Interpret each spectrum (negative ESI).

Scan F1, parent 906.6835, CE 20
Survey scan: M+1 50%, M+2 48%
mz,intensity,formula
101.021,11,
161.037,11,C7H10ClO2-
179.053,19,
411.374,17,C27H52Cl-
466.416,76,C30H57ClN-
467.432,8,
870.699,100,C50H96NO10-
871.705,68,
872.707,11,
906.696,66,
A weak lead: HexCer 44:1;O4, C50H97NO10, [M+Cl]-. A better scan would help confirm this. Estimated probability 0.51. RT = 5.8 min

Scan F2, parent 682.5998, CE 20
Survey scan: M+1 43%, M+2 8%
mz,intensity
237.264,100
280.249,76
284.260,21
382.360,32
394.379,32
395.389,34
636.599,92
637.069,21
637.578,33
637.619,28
Tentative composition C41H80NO6-. RT = 5.4 min

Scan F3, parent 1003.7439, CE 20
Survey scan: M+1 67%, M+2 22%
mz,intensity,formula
255.233,34,C16H31O2-
256.234,3,
256.253,5,
277.212,9,
487.282,4,C32H39O4-
487.313,3,C22H47O11-
747.452,3,
747.510,5,C43H71O10-
748.498,3,
1003.737,100,C59H103O12- (precursor)
Ion C59H103O12-, likely [M-H]- of C59H104O12; structure open. A better scan would help confirm this. Estimated probability 0.74. RT = 6.1 min.
Chance of each structure for C59H104O12 [M-H]-: CCC=CCC=CCC=CCCCCCCCC(=O)OCC(COC1OC(C(=O)O)C(O)C(O)C1OC(=O)CCCCCCCCCCCCCCC)OC(=O)CCCCCCCCCCCCCCC (0.29) | CCC=CCC=CCC=CCCCCCCCC(=O)OC1C(OCC(COC(=O)CCCCCCCCCCCCCCC)OC(=O)CCCCCCCCCCCCCCC)OC(C(=O)O)C(O)C1O (0.16) | other (0.55)

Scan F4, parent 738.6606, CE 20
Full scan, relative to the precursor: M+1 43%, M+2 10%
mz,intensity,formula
393.238,15,
394.400,22,
395.387,23,C26H51O2-
438.423,21,
671.443,13,
692.623,84,C43H82NO5-
692.668,100,
693.615,14,
693.663,78,
694.654,35,
Tentative composition C45H88NO6-. Estimated probability 0.52. RT = 6.4 min

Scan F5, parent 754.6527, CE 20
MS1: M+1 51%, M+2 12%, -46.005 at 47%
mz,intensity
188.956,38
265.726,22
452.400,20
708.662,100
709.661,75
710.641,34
Composition C45H88NO7-; not identified further. A better scan would help confirm this. RT = 6.2 min

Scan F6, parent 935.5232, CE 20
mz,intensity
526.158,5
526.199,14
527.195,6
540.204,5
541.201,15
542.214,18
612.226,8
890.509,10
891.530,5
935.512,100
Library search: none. Formula: undetermined. Precursor loses CO2 to 891.530, CH3NO to 890.509. RT = 4.9 min

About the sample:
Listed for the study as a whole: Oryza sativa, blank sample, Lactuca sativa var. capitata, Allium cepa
Acquired on: Waters Xevo G2 Q-Tof
This injection: growth med: soil (promix and vermiculite); cultivar: Ebisu; tissue: leaf, stem
Data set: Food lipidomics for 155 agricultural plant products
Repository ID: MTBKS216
